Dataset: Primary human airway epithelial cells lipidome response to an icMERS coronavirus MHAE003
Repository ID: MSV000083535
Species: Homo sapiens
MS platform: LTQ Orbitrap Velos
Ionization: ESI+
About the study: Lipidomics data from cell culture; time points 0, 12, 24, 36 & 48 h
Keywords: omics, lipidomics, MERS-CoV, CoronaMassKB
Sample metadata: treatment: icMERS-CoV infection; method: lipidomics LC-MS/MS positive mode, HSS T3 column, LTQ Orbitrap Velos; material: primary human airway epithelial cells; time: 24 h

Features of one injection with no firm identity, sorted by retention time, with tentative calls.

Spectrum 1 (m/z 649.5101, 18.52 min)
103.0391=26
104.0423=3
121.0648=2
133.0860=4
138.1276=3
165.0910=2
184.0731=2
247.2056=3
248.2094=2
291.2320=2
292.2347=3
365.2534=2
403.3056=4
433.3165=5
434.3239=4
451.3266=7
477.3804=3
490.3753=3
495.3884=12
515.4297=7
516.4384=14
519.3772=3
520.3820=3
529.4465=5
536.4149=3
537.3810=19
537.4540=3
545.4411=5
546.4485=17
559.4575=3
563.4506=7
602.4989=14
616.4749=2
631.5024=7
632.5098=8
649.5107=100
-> Neutral losses: H2O to 631.5024. Small ions: 138.1276 C9H16N+, 103.0391 C4H7O3+.

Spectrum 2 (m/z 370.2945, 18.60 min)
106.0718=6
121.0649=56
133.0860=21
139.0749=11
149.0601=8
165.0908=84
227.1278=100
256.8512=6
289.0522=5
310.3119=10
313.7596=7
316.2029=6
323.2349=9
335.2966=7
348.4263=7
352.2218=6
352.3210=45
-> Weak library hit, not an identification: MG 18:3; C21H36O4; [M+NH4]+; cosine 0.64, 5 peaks. Candidate ion formulas, none certain: C21H40NO4+ (score 0.82, explains 58%). If C21H40NO4+: fragment formulas: 227.1278 C12H19O4+, 165.0908 C10H13O2+, 149.0601 C9H9O2+, 139.0749 C8H11O2+, 121.0649 C8H9O+.

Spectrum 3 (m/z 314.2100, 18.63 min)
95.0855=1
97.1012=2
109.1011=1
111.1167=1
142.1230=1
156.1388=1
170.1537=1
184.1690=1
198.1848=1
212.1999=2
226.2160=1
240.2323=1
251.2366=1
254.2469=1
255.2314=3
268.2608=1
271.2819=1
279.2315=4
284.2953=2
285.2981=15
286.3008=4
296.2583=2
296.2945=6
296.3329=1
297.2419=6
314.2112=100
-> Small ions: 156.1388 C9H18NO+, 142.1230 C8H16NO+, 111.1167 C8H15+, 109.1011 C8H13+, 97.1012 C7H13+, 95.0855 C7H11+.
